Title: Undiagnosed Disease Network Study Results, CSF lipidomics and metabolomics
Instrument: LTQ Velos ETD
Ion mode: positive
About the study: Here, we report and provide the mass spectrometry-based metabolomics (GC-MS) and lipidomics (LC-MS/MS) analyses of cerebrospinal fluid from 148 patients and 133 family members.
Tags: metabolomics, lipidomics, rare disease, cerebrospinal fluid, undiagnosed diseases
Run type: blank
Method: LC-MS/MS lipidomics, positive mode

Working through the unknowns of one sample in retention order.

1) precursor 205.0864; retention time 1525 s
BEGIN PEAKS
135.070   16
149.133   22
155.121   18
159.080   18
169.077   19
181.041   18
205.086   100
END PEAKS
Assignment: Tentative composition C12H13O3+. A better scan would help confirm this.

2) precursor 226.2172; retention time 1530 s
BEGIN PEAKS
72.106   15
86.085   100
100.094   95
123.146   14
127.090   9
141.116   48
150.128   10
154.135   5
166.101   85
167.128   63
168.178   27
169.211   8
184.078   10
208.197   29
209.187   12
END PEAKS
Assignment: Tentative composition C14H28NO+. A better scan would help confirm this. Some main peaks are unassigned, so the spectrum may be mixed.

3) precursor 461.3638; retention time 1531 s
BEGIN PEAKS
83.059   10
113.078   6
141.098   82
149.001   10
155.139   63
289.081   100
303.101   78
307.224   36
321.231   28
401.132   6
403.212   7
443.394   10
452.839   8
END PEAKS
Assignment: Composition C29H49O4+; not identified further. A better scan would help confirm this. Some main peaks are unassigned, so the spectrum may be mixed.

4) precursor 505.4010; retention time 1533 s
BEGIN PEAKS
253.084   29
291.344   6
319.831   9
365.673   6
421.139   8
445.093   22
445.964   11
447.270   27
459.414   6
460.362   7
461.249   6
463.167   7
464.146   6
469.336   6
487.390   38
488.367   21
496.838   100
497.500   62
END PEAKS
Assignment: Tentative composition C30H53N2O4+. A better scan would help confirm this.

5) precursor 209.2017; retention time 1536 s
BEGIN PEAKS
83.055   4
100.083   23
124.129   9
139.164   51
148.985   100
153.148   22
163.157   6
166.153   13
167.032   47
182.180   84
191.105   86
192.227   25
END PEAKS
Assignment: Composition C13H25N2+; not identified further. A better scan would help confirm this. Some main peaks are unassigned, so the spectrum may be mixed.

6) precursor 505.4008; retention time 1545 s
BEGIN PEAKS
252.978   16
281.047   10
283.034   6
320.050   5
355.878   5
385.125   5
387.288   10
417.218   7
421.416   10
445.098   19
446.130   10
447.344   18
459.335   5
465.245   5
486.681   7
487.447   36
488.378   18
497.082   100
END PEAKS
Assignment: Tentative composition C30H53N2O4+. A better scan would help confirm this. Some main peaks are unassigned, so the spectrum may be mixed.

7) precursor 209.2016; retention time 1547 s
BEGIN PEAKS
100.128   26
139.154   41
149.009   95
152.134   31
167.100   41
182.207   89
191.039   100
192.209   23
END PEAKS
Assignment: Composition C13H25N2+; not identified further. A better scan would help confirm this. Some main peaks are unassigned, so the spectrum may be mixed.

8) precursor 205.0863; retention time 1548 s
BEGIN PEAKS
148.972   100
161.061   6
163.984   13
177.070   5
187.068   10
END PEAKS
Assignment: Tentative composition C12H13O3+. A better scan would help confirm this. Some main peaks are unassigned, so the spectrum may be mixed.

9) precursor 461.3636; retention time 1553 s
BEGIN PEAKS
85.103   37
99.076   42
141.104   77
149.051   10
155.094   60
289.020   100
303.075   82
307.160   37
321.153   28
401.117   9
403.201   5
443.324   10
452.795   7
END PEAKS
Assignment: Tentative composition C29H49O4+. A better scan would help confirm this. Some main peaks are unassigned, so the spectrum may be mixed.

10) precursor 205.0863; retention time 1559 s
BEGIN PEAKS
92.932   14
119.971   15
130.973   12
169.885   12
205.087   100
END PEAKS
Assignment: Composition C12H13O3+; not identified further. A better scan would help confirm this.

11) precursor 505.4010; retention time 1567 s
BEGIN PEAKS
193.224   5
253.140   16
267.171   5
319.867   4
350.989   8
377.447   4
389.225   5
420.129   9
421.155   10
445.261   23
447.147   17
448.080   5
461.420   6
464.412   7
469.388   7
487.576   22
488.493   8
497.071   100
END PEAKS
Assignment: Tentative composition C30H53N2O4+. A better scan would help confirm this. Some main peaks are unassigned, so the spectrum may be mixed.

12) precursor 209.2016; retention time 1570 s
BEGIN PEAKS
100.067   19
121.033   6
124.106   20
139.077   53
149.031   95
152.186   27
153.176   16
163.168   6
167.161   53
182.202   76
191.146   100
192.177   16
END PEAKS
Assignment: Composition C13H25N2+; not identified further. A better scan would help confirm this. Some main peaks are unassigned, so the spectrum may be mixed.

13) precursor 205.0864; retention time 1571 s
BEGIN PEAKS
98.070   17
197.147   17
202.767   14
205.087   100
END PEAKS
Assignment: Tentative composition C12H13O3+. A better scan would help confirm this.

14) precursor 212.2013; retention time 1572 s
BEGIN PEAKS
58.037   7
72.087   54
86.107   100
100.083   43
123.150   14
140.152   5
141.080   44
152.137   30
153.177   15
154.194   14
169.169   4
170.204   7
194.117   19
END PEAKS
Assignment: Tentative composition C13H26NO+. A better scan would help confirm this. Some main peaks are unassigned, so the spectrum may be mixed.

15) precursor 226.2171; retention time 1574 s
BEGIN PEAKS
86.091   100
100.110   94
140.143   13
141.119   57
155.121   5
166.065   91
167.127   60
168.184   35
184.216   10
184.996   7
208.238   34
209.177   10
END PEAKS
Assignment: Tentative composition C14H28NO+. A better scan would help confirm this. Some main peaks are unassigned, so the spectrum may be mixed.

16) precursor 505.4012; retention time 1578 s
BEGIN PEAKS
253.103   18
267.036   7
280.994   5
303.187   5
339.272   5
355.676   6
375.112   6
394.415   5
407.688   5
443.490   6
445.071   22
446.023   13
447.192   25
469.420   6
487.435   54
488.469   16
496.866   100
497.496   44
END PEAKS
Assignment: Tentative composition C30H53N2O4+. A better scan would help confirm this. Some main peaks are unassigned, so the spectrum may be mixed.

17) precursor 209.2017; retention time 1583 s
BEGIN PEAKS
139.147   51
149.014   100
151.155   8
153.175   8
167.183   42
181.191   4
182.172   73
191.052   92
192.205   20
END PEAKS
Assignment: Composition C13H25N2+; not identified further. A better scan would help confirm this. Some main peaks are unassigned, so the spectrum may be mixed.

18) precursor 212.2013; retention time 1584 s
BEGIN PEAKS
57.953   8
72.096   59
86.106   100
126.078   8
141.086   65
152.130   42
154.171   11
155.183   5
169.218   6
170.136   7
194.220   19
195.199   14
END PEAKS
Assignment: Tentative composition C13H26NO+. Some main peaks are unassigned, so the spectrum may be mixed.

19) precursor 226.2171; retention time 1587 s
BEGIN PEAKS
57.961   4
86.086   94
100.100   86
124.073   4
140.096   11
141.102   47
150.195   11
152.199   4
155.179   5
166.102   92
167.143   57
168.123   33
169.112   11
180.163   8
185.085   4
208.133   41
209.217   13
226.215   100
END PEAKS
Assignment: Tentative composition C14H28NO+. A better scan would help confirm this. Some main peaks are unassigned, so the spectrum may be mixed.

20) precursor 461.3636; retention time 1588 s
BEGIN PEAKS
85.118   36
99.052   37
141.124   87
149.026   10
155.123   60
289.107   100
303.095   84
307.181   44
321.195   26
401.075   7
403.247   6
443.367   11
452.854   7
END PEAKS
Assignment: Tentative composition C29H49O4+. A better scan would help confirm this. Some main peaks are unassigned, so the spectrum may be mixed.

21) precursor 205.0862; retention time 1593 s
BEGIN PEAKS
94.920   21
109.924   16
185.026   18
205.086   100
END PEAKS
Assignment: Tentative composition C12H13O3+. A better scan would help confirm this.

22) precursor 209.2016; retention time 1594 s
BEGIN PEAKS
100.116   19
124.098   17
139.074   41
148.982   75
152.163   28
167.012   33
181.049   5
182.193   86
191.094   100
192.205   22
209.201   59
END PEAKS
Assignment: Composition C13H25N2+; not identified further. A better scan would help confirm this. Some main peaks are unassigned, so the spectrum may be mixed.

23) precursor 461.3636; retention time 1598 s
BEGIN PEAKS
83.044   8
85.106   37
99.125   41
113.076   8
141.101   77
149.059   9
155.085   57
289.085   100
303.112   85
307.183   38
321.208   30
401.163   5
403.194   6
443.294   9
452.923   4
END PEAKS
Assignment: Tentative composition C29H49O4+. A better scan would help confirm this. Some main peaks are unassigned, so the spectrum may be mixed.

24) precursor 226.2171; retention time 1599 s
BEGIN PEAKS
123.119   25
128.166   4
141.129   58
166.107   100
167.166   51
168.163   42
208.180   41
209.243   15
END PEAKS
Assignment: Tentative composition C14H28NO+. A better scan would help confirm this.

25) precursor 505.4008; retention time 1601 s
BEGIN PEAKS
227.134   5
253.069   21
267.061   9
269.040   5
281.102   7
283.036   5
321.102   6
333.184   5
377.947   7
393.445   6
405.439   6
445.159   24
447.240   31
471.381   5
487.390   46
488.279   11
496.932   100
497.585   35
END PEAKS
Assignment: Tentative composition C30H53N2O4+. A better scan would help confirm this.
